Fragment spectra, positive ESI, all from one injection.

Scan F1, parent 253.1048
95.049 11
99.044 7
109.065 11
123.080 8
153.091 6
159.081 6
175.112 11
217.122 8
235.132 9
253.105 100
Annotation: C11H18NaO5+; most likely C11H18O5 as [M+Na]+. No structure assigned. A better scan would help confirm this. Observed at 3.9 min.

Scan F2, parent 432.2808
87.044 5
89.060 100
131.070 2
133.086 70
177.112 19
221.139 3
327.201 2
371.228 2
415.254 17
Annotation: Assigned ions: 415.254 C18H39O10+, 177.112 C8H17O4+, 89.060 C4H9O2+, 87.044 C4H7O2+. [M+NH4]+ of C18H38O10, probably Nonaethylene glycol, OCCOCCOCCOCCOCCOCCOCCOCCOCCO. Observed at 3.9 min.
Possible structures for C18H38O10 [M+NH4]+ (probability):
- Nonaethylene glycol, OCCOCCOCCOCCOCCOCCOCCOCCOCCO (0.88)
- none of these (0.12)

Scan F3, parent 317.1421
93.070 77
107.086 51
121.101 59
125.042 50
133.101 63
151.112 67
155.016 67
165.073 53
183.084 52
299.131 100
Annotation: Tentative formulas, best first: C15H25O5S+ (score 0.74, explains 96%); C17H22N2O2P+ (score 0.14, explains 61%); C18H22ClN2O+ (score 0.12, explains 61%). Precursor loses H2O to 299.131. By mass alone: 151.112 C10H15O+, 107.086 C8H11+, 93.070 C7H9+. Observed at 3.9 min.

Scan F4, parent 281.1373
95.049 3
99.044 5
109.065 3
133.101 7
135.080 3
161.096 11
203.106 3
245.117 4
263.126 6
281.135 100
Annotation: Precursor loses H2O to 263.126, 2 H2O to 245.117. By mass alone: 109.065 C7H9O+, 99.044 C5H7O2+, 95.049 C6H7O+. Observed at 4.0 min.

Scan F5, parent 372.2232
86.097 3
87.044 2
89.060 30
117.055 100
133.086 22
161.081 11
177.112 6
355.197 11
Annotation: [M+NH4]+ of C15H30O9, probably COC(=O)COCCOCCOCCOCCOCCOCCO. Likely class: Carboxylic acids and derivatives. Observed at 4.1 min.
Possible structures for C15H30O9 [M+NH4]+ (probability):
- COC(=O)COCCOCCOCCOCCOCCOCCO (0.73)
- O=C(O)CCOCCOCCOCCOCCOCCOCCO (0.05)
- none of these (0.22)

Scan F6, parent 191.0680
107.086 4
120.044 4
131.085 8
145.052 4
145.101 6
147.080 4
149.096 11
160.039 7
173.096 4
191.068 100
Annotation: The ion is C9H12NaO3+. Another ion of the same compound would help confirm this. Observed at 4.1 min.

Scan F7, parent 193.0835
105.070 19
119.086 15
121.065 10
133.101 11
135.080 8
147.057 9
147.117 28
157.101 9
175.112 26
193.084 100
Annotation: Best ion formula, uncertain: C9H14NaO3+. Observed at 4.3 min.

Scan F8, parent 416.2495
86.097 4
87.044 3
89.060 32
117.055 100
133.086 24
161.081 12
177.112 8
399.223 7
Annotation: Assigned ions: 117.055 C5H9O3+, 89.060 C4H9O2+. Tentatively COC(=O)COCCOCCOCCOCCOCCOCCOCCO or a related isomer (C17H34O10, [M+NH4]+). Observed at 4.4 min.
Possible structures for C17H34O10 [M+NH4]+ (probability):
- COC(=O)COCCOCCOCCOCCOCCOCCOCCO (0.38)
- none of these (0.62)

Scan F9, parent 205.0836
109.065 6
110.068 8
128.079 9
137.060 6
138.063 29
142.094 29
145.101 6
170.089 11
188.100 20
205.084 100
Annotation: Best ion formula, uncertain: C10H14NaO3+. A better scan would help confirm this. Observed at 4.4 min.

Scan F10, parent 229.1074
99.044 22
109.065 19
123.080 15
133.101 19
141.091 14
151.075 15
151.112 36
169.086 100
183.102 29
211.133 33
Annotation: C11H17O5+; most likely C11H16O5 as [M+H]+. No structure assigned. Observed at 4.4 min.

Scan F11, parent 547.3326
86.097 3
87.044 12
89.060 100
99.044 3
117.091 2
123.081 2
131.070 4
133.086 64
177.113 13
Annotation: Fragment formulas: 177.113 C8H17O4+, 89.060 C4H9O2+, 87.044 C4H7O2+. [M+H]+ of C24H50O13, probably dodecaethylene glycol, OCCOCCOCCOCCOCCOCCOCCOCCOCCOCCOCCOCCO. Likely class: Organooxygen compounds. Observed at 4.5 min.
Possible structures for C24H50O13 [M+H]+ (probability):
- dodecaethylene glycol, OCCOCCOCCOCCOCCOCCOCCOCCOCCOCCOCCOCCO (0.82)
- none of these (0.18)

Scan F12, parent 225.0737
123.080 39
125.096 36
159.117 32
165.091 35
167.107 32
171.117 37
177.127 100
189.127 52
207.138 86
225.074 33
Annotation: Best ion formula, uncertain: C9H14NaO5+. A better scan would help confirm this. Much of the strong signal is not assigned to this ion. Observed at 4.5 min.

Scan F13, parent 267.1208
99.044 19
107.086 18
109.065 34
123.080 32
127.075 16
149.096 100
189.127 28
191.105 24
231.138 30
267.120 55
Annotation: Assigned ions: 191.105 C10H16NaO2+, 109.065 C7H9O+, 99.044 C5H7O2+. C12H20NaO5+; most likely C12H20O5 as [M+Na]+. No structure assigned. Observed at 4.6 min.

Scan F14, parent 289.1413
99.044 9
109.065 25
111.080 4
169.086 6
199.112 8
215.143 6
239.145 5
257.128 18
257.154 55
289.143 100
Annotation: By mass alone: 169.086 C9H13O3+, 111.080 C7H11O+, 109.065 C7H9O+, 99.044 C5H7O2+. Observed at 4.6 min.

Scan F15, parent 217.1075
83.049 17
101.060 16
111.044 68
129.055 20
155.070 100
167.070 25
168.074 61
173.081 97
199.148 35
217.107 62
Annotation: C10H17O5+; most likely C10H16O5 as [M+H]+. No structure assigned. Observed at 4.7 min.

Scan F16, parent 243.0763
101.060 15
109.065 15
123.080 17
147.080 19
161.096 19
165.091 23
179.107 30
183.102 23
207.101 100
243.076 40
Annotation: By mass alone: 109.065 C7H9O+, 101.060 C5H9O2+. Observed at 4.8 min.

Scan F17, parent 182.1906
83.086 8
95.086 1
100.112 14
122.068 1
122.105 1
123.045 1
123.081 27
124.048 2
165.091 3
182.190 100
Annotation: Main product ions: 100.112 C6H14N+, 83.086 C6H11+. The ion is C12H24N+. Observed at 4.8 min.

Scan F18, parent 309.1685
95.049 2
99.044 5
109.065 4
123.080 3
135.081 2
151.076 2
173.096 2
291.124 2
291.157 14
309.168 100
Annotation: Best ion formula, uncertain: C15H26NaO5+. Another ion of the same compound would help confirm this. Observed at 4.9 min.

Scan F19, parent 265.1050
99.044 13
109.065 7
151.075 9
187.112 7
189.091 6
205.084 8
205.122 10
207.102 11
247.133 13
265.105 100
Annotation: C12H18NaO5+; most likely C12H18O5 as [M+Na]+. No structure assigned. Observed at 4.9 min.

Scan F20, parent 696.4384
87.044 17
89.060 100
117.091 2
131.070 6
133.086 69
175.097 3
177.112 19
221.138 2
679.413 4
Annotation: [M+NH4]+ of C30H62O16, probably HO-PEG15-OH, OCCOCCOCCOCCOCCOCCOCCOCCOCCOCCOCCOCCOCCOCCOCCO. Likely class: Organooxygen compounds. Observed at 4.9 min.
Possible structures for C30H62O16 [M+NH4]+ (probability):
- HO-PEG15-OH, OCCOCCOCCOCCOCCOCCOCCOCCOCCOCCOCCOCCOCCOCCOCCO (0.89)
- none of these (0.11)

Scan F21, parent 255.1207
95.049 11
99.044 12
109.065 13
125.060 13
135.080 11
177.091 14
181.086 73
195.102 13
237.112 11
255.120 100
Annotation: Best ion formula, uncertain: C11H20NaO5+. Another ion of the same compound would help confirm this. Observed at 4.9 min.

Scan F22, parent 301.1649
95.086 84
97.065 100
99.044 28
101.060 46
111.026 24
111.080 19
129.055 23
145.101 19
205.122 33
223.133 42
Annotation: C15H25O6+; most likely C15H24O6 as [M+H]+. No structure assigned. Observed at 4.9 min.

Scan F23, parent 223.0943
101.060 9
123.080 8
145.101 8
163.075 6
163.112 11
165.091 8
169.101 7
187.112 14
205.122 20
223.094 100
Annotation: C10H16NaO4+; most likely C10H16O4 as [M+Na]+. No structure assigned. Observed at 4.9 min.

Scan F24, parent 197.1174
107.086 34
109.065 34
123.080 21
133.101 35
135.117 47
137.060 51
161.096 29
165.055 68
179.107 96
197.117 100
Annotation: Tentatively Loliolide, CC1(C)CC(O)CC2(C)OC(=O)C=C12 (C11H16O3, [M+H]+). Observed at 5.0 min.
Possible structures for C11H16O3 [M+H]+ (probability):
- Loliolide, CC1(C)CC(O)CC2(C)OC(=O)C=C12 (0.61)
- none of these (0.39)

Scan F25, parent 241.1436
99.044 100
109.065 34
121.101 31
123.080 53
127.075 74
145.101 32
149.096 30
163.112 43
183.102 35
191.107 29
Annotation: The ion is C13H21O4+. A better scan would help confirm this. Observed at 5.0 min.

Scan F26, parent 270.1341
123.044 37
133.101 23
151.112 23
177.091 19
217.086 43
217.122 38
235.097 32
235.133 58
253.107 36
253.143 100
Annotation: C13H20NO5+; most likely C13H16O5 as [M+NH4]+. No structure assigned. Observed at 5.0 min.

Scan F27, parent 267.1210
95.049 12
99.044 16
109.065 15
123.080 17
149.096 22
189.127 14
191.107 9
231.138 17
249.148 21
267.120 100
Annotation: C12H20NaO5+; most likely C12H20O5 as [M+Na]+. No structure assigned. Observed at 5.1 min.

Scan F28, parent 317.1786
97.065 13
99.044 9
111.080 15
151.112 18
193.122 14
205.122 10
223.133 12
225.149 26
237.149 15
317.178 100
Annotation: Best ion formula, uncertain: C15H26NO6+. What was isolated is the M+1 isotope of that ion. Observed at 5.1 min.

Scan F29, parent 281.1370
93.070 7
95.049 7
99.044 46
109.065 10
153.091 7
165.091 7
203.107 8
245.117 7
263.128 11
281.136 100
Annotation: Tentative formulas, best first: C13H22NaO5+ (score 0.12, explains 89%). By mass alone: 153.091 C9H13O2+, 109.065 C7H9O+, 99.044 C5H7O2+, 95.049 C6H7O+, 93.070 C7H9+. Observed at 5.2 min.

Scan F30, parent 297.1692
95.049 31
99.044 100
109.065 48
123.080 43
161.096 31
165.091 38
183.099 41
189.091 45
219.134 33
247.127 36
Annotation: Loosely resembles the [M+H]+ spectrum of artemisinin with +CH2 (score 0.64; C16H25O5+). By mass alone: 109.065 C7H9O+, 99.044 C5H7O2+, 95.049 C6H7O+. Observed at 5.2 min.

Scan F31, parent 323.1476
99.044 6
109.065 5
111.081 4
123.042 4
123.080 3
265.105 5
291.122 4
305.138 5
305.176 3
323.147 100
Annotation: Best ion formula, uncertain: C15H24NaO6+. A better scan would help confirm this. Observed at 5.2 min.

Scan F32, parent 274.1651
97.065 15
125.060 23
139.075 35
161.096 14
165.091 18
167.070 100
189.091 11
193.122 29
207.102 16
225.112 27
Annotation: Main product ions: 193.122 C12H17O2+, 139.075 C8H11O2+. C13H24NO5+; most likely C13H20O5 as [M+NH4]+. No structure assigned. Observed at 5.3 min.

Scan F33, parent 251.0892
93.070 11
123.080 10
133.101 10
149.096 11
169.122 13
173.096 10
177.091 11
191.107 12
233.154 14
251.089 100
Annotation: Fragment formulas: 177.091 C11H13O2+, 93.070 C7H9+. C11H16NaO5+; most likely C11H16O5 as [M+Na]+. No structure assigned. Observed at 5.3 min.

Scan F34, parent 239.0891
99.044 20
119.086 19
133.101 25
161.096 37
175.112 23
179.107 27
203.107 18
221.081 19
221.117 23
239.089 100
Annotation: C10H16NaO5+; most likely C10H16O5 as [M+Na]+. No structure assigned. A better scan would help confirm this. Observed at 5.4 min.

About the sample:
Source given for the study: environmental samples
Mass spectrometer: Q Exactive
Preparation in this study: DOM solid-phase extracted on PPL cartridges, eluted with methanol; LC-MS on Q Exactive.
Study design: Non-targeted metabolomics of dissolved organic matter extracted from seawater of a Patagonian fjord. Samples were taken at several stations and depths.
Extract: PPL solid-phase extraction, methanol
Material: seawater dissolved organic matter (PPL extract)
Setting: water depth 150 m
Project: DOM - Patagonia Fjord
